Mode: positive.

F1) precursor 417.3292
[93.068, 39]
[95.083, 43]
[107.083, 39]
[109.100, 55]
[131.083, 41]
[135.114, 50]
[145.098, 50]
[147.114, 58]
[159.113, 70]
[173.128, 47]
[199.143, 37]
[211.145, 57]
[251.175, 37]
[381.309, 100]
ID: Losses from the precursor: 2 H2O to 381.309. Low-mass fragments fit 173.128 C8H17N2O2+, 159.113 C7H15N2O2+. tR 6.1 min.

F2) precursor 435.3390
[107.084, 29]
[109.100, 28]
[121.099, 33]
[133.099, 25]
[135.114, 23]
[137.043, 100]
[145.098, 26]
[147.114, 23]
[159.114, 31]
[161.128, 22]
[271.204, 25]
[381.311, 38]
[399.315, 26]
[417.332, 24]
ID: Low-mass fragments fit 161.128 C7H17N2O2+. tR 6.1 min.

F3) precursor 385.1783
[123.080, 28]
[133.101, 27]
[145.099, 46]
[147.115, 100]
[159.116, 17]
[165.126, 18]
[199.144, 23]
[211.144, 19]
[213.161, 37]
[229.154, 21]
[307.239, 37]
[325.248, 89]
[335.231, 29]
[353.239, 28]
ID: Low-mass fragments fit 133.101 C10H13+. tR 6.2 min.

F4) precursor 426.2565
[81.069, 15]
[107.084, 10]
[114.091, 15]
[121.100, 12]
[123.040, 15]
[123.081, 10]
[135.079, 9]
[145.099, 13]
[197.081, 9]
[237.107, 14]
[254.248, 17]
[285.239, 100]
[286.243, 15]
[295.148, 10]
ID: Losses from the precursor: C2H8NO4P to 285.239. Low-mass fragments fit 114.091 C6H12NO+. tR 6.3 min.

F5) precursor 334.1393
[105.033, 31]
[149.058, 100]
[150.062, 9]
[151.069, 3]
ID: Ion formula probably C19H21NNaO3+. This ion alone may not settle the call. tR 6.6 min.

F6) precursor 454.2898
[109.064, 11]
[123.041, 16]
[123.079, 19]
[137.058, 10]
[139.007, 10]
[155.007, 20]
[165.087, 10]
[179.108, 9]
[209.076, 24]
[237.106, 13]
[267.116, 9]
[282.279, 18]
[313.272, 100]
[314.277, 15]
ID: No confident match or formula. tR 6.9 min.

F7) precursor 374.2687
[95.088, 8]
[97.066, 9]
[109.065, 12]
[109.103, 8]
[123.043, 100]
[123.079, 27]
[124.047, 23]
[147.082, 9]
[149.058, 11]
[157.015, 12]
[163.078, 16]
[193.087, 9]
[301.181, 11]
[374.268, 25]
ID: Low-mass fragments fit 109.065 C7H9O+. tR 6.9 min.

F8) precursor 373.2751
[93.070, 10] <C7H9+>
[97.066, 59] <C6H9O+>
[107.084, 14]
[109.065, 100] <C7H9O+>
[123.081, 23]
[139.075, 11] <C8H11O2+>
[145.101, 10] <C11H13+>
[159.117, 11] <C12H15+>
[177.128, 10]
[223.096, 10]
[237.112, 10]
[337.255, 16]
[355.266, 12]
[371.284, 11]
ID: Ion formula probably C24H37O3+. This ion alone may not settle the call. (p = 0.54). tR 7.1 min.

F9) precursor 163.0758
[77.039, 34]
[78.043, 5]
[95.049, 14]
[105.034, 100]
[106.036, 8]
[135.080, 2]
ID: Ion formula probably C10H11O2+. This scan alone may not settle the call. tR 7.1 min.

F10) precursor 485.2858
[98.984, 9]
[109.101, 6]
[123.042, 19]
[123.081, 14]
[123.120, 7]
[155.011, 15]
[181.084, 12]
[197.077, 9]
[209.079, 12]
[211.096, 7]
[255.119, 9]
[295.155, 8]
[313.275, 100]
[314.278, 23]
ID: Ion formula probably C22H46O9P+. tR 7.2 min.

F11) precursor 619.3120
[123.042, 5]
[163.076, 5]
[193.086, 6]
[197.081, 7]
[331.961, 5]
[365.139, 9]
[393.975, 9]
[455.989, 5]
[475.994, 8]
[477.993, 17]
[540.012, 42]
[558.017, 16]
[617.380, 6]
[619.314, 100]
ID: No annotation. tR 7.3 min.

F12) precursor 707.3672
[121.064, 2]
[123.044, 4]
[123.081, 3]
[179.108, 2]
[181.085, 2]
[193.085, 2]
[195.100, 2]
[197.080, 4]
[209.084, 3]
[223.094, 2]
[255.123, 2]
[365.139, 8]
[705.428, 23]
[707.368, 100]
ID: Not annotated. tR 7.4 min.

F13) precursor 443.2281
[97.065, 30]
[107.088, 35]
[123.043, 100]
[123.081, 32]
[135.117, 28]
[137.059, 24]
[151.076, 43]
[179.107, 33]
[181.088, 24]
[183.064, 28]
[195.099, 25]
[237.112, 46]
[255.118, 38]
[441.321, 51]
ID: Low-mass fragments fit 151.076 C9H11O2+, 135.117 C10H15+, 97.065 C6H9O+. tR 7.6 min.

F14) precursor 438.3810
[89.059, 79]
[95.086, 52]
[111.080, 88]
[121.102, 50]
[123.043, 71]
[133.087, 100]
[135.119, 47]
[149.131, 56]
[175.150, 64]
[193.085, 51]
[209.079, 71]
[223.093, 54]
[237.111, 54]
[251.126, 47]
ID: Low-mass fragments fit 111.080 C7H11O+, 95.086 C7H11+, 89.059 C4H9O2+. Often a marker: 89.059 (polyethylene glycol unit); isomers are possible. tR 7.8 min.

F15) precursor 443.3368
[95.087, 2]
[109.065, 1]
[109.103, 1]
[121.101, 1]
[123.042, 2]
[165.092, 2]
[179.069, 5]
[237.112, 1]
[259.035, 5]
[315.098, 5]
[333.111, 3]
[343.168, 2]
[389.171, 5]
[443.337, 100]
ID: Low-mass fragments fit 121.101 C9H13+, 109.065 C7H9O+. tR 7.8 min.

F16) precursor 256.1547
[93.068, 6]
[95.086, 9] <C7H11+ loss of C6H11NO4>
[97.066, 9]
[98.060, 7] <C5H8NO+ loss of C8H14O3>
[99.046, 7]
[109.102, 14] <C8H13+ loss of C5H9NO4>
[111.081, 5] <C7H11O+ loss of C6H11NO3>
[119.085, 8] <C9H11+ loss of C4H11NO4>
[123.079, 16]
[137.096, 100] <C9H13O+ loss of C4H9NO3>
[139.075, 19] <C8H11O2+ loss of C5H11NO2>
[161.135, 6]
[177.092, 6]
[179.107, 12] <C11H15O2+ loss of C2H7NO2>
ID: Ion formula probably C13H22NO4+. This scan alone may not settle the call. (p = 0.87). tR 11.5 min.

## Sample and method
Source: Homo sapiens
Acquired on: maXis
Material: feces (swab extract)
Method: C18 RP-UHPLC, positive ESI, Bruker maXis Impact HD
Extract: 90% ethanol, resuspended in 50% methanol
Project: feeding study
Keywords: human, fecal, swab wash test
